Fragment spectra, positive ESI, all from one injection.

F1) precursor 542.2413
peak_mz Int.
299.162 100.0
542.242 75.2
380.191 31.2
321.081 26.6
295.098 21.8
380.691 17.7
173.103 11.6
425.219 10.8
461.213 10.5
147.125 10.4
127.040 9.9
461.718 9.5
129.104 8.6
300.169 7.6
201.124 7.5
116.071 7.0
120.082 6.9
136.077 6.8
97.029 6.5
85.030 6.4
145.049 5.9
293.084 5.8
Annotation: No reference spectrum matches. No confident formula. Precursor loses C6H10O5 to 380.191. Small ions: 147.125 C5H15N4O+, 136.077 C8H10NO+, 129.104 C6H13N2O+, 127.040 C6H7O3+, 120.082 C8H10N+, 116.071 C5H10NO2+, 97.029 C5H5O2+, 85.030 C4H5O2+. RT 184 s.

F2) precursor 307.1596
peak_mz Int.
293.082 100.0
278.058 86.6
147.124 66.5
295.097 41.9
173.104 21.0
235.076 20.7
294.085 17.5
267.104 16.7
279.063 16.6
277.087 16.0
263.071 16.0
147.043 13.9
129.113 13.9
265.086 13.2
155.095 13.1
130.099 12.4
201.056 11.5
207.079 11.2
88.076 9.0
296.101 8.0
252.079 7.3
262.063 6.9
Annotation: Reads as metal adduct ion. Estimated probability 0.56. RT 179 s.

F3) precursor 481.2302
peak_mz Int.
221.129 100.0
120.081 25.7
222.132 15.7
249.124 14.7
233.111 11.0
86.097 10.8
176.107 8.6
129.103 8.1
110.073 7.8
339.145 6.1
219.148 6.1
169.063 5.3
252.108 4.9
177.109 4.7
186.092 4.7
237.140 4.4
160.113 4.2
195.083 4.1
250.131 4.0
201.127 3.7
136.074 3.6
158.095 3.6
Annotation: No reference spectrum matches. No confident formula. Small ions: 120.081 C8H10N+, 86.097 C5H12N+. Possible markers: 120.081 (phenylalanine immonium). RT 173 s.

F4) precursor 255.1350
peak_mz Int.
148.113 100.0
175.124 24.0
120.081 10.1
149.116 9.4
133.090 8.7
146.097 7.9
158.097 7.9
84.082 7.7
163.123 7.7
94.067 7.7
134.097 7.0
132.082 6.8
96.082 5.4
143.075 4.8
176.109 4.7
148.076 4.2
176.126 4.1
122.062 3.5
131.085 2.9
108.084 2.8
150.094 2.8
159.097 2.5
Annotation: Likely formula C12H18N2O4 ([M+H]+, ion C12H19N2O4+). Estimated probability 0.90. RT 46 s.
Peak formulas, by exact mass: 176.109 C11H14NO+; 175.124 C11H15N2+; 163.123 C10H15N2+; 158.097 C11H12N+; 148.113 C10H14N+; 148.076 C9H10NO+; 146.097 C10H12N+; 134.097 C9H12N+; 132.082 C9H10N+; 120.081 C8H10N+; 96.082 C6H10N+; 84.082 C5H10N+
Candidates for C12H18N2O4 [M+H]+, with the chance of each: pyrraline, NC(CCCCn1c(C=O)ccc1CO)C(=O)O (0.30); something else (0.70)

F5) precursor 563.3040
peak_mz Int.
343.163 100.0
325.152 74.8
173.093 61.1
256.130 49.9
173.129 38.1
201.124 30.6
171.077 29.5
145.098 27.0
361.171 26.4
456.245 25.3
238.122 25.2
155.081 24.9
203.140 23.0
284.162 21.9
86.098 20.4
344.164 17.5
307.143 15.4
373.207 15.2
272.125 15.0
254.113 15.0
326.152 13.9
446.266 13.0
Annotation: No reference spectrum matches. No confident formula. Small ions: 171.077 C7H11N2O3+, 145.098 C6H13N2O2+. RT 83 s.

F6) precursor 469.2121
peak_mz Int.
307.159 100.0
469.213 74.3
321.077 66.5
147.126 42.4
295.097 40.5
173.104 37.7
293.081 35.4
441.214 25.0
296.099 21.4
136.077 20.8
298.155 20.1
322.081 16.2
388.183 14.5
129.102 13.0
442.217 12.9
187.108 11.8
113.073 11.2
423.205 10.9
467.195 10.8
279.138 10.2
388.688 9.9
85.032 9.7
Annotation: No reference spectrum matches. Tentative formulas, best first: C24H29N4O6+ (score 0.12, explains 81%). Precursor loses C6H10O5 to 307.159. Small ions: 173.104 C6H13N4O2+, 136.077 C8H10NO+. Possible markers: 136.077 (tyrosine immonium). RT 176 s.

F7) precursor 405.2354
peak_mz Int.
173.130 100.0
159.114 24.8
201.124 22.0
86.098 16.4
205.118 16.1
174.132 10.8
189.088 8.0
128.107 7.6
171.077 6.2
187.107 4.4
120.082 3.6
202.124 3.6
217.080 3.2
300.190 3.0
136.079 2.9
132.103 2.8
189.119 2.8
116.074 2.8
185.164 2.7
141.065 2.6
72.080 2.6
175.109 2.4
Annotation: Tentatively CC(C)CC(NC(=O)C(NC(=O)C(N)CO)C(C)C)C(=O)NC(CO)C(=O)O or a related isomer (C17H32N4O7, [M+H]+). Class: Polypeptides. Estimated probability 0.52. RT 74 s.
Peak formulas, by exact mass: 205.118 C8H17N2O4+; 201.124 C9H17N2O3+; 189.088 C7H13N2O4+; 173.130 C8H17N2O2+; 171.077 C7H11N2O3+; 159.114 C7H15N2O2+; 128.107 C7H14NO+; 86.098 C5H12N+

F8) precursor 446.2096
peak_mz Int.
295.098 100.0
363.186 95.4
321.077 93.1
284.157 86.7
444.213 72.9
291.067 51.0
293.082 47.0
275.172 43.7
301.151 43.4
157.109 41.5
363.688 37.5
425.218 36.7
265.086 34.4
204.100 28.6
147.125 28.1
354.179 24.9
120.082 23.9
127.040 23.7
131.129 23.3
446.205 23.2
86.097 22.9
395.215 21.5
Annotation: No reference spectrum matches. No confident formula. Precursor loses C6H10O5 to 284.157. Small ions: 157.109 C6H13N4O+, 147.125 C5H15N4O+, 131.129 C5H15N4+, 120.082 C8H10N+, 86.097 C5H12N+. Possible markers: 120.082 (phenylalanine immonium), 86.097 (leucine or isoleucine immonium). RT 188 s.

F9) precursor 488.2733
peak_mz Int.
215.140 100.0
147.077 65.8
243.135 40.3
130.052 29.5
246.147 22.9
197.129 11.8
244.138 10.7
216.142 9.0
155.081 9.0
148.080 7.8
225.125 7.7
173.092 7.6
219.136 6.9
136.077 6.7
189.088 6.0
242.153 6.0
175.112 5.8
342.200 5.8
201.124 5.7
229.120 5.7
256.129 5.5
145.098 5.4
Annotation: Tentative composition C21H38N5O8+. Estimated probability 0.76. RT 89 s.
Peak formulas, by exact mass: 342.200 C11H28N5O7+; 256.129 C11H18N3O4+; 246.147 C10H20N3O4+; 243.135 C11H19N2O4+; 229.120 C10H17N2O4+; 225.125 C11H17N2O3+; 219.136 C9H19N2O4+; 215.140 C10H19N2O3+; 201.124 C9H17N2O3+; 197.129 C10H17N2O2+; 189.088 C7H13N2O4+; 175.112 C12H15O+; 173.092 C7H13N2O3+; 147.077 C5H11N2O3+; 145.098 C6H13N2O2+; 136.077 C8H10NO+; 130.052 C5H8NO3+

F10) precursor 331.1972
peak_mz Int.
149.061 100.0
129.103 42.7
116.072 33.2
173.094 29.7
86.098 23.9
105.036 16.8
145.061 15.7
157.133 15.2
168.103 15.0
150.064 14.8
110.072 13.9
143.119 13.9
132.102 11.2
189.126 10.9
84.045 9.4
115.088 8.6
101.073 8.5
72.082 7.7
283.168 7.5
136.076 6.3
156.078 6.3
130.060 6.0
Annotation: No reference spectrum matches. No confident formula. Small ions: 116.072 C5H10NO2+, 115.088 C5H11N2O+, 110.072 C5H8N3+, 86.098 C5H12N+, 84.045 C4H6NO+, 72.082 C4H10N+. Possible markers: 86.098 (leucine or isoleucine immonium). RT 45 s.

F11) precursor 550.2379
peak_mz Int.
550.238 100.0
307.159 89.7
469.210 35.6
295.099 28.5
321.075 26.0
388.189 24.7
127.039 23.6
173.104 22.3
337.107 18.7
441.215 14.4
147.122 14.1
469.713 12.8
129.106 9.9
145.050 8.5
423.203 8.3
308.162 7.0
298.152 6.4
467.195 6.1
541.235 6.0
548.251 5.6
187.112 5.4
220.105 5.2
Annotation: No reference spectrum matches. No confident formula. Small ions: 173.104 C6H13N4O2+. RT 173 s.

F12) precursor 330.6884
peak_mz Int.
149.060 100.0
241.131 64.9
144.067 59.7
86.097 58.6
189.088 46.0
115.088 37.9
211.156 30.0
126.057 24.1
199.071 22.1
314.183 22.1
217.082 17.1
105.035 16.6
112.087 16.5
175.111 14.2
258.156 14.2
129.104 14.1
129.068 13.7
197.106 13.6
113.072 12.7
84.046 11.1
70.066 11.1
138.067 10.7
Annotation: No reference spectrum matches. No confident formula. Small ions: 129.104 C6H13N2O+, 126.057 C6H8NO2+, 115.088 C5H11N2O+, 113.072 C5H9N2O+, 112.087 C5H10N3+, 86.097 C5H12N+, 70.066 C4H8N+. Possible markers: 86.097 (leucine or isoleucine immonium). RT 92 s.

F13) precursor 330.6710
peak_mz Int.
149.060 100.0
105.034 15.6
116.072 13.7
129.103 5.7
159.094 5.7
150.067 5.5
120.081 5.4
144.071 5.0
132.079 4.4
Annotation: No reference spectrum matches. No confident formula. Small ions: 120.081 C8H10N+, 116.072 C5H10NO2+. RT 147 s.

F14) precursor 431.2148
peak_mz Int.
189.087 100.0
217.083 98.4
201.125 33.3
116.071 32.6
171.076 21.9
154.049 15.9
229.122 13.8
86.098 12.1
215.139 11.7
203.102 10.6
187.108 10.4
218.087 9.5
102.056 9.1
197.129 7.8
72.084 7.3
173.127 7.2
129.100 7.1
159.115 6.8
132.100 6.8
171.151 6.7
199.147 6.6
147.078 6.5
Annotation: Tentative composition C18H31N4O8+. The call may need more than this one scan. Estimated probability 0.57. RT 81 s.
Peak formulas, by exact mass: 229.122 C13H15N3O+•; 217.083 C8H13N2O5+; 201.125 C9H17N2O3+; 197.129 C10H17N2O2+; 187.108 C8H15N2O3+; 171.151 C9H19N2O+; 154.049 C5H6N4O2+•; 147.078 C5H11N2O3+; 116.071 C5H10NO2+; 102.056 C4H8NO2+

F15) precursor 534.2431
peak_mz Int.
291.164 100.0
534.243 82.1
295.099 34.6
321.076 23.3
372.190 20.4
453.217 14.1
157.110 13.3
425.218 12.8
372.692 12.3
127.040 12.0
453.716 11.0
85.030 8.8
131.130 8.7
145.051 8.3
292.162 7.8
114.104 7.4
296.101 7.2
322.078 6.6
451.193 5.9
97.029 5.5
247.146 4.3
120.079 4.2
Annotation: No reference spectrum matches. No confident formula. Precursor loses C6H10O5 to 372.190. Small ions: 131.130 C5H15N4+, 127.040 C6H7O3+, 85.030 C4H5O2+. RT 176 s.

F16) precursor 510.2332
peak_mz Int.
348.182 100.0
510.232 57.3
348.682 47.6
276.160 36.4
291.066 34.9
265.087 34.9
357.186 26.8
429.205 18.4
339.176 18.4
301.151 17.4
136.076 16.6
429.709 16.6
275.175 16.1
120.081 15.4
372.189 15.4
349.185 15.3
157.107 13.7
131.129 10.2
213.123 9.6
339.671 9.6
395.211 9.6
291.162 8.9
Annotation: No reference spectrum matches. No confident formula. Precursor loses C6H10O5 to 348.182. Small ions: 131.129 C5H15N4+, 120.081 C8H10N+. Possible markers: 120.081 (phenylalanine immonium). RT 190 s.

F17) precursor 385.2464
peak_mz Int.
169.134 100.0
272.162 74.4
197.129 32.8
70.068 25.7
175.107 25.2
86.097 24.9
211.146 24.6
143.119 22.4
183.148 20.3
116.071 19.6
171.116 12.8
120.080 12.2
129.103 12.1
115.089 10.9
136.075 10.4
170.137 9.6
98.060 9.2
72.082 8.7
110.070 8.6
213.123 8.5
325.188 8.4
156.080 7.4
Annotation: Tentative composition C18H33N4O5+. Estimated probability 0.79. RT 183 s.
Peak formulas, by exact mass: 325.188 C15H25N4O4+; 272.162 C12H22N3O4+; 211.146 C11H19N2O2+; 197.129 C10H17N2O2+; 169.134 C9H17N2O+; 143.119 C7H15N2O+; 136.075 C6H8N4+•; 129.103 C6H13N2O+; 116.071 C5H10NO2+; 86.097 C5H12N+; 72.082 C4H10N+

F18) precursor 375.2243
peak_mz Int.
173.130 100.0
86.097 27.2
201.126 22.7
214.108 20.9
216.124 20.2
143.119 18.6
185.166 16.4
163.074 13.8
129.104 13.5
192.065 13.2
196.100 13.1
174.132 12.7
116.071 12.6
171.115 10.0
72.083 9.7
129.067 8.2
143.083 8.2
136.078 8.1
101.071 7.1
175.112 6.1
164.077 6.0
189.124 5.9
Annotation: Tentative composition C16H31N4O6+. The call may need more than this one scan. Estimated probability 0.56. RT 42 s.
Peak formulas, by exact mass: 216.124 C10H18NO4+; 214.108 C10H16NO4+; 189.124 C8H17N2O3+; 185.166 C10H21N2O+; 175.112 C12H15O+; 173.130 C8H17N2O2+; 171.115 C8H15N2O2+; 163.074 C8H9N3O+•; 143.119 C7H15N2O+; 143.083 C6H11N2O2+; 129.104 C6H13N2O+; 129.067 C5H9N2O2+; 116.071 C5H10NO2+; 101.071 C4H9N2O+; 86.097 C5H12N+

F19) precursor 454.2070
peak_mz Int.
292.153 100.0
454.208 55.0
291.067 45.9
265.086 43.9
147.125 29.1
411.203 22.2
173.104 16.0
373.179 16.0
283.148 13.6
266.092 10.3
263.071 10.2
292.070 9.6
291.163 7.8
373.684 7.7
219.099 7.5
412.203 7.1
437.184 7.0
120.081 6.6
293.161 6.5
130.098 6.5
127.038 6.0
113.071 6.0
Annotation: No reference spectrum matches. No confident formula. Precursor loses HNCO to 411.203, C6H10O5 to 292.153. Small ions: 173.104 C6H13N4O2+, 147.125 C5H15N4O+, 120.081 C8H10N+. RT 176 s.

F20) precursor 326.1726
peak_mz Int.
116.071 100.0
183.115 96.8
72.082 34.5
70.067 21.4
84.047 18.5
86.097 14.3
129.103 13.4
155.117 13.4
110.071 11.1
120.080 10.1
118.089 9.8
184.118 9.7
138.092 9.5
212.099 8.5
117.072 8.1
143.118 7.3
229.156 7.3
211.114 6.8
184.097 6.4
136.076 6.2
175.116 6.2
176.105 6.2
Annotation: Tentative composition C15H24N3O5+. Estimated probability 0.79. RT 186 s.
Peak formulas, by exact mass: 229.156 C11H21N2O3+; 183.115 C9H15N2O2+; 143.118 C7H15N2O+; 138.092 C8H12NO+; 136.076 C8H10NO+; 129.103 C6H13N2O+; 116.071 C5H10NO2+; 110.071 C5H8N3+; 86.097 C5H12N+

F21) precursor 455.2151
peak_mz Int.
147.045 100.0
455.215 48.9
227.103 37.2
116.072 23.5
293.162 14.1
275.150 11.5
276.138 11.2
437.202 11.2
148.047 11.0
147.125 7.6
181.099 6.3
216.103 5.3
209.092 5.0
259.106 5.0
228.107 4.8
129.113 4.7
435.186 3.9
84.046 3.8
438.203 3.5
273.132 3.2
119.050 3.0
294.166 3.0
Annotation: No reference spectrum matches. No confident formula. Precursor loses C6H10O5 to 293.162, C6H12O6 to 275.150. Small ions: 147.125 C5H15N4O+, 116.072 C5H10NO2+. RT 40 s.

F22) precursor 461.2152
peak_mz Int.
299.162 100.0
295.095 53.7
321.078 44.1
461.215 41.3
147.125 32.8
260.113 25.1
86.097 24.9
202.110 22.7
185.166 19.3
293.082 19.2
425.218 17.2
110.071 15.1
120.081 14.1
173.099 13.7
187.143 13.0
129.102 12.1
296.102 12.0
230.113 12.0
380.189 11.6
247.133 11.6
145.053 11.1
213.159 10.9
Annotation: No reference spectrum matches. Tentative formulas, best first: C21H29N6O6+ (score 0.44, explains 85%). Precursor loses C6H10O5 to 299.162. Small ions: 147.125 C5H15N4O+, 120.081 C8H10N+, 110.071 C5H8N3+, 86.097 C5H12N+. Possible markers: 110.071 (histidine immonium), 86.097 (leucine or isoleucine immonium). RT 188 s.

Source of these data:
Source given for the study: food metagenome
MS platform: maXis
Method: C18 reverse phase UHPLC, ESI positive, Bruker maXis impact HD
Food category: beverage_alcoholic
Setting: liquid
Material: beverage
Extract: ethanol-water (9:1)
Dataset: GFOP - Food - Beverage - Data set 1
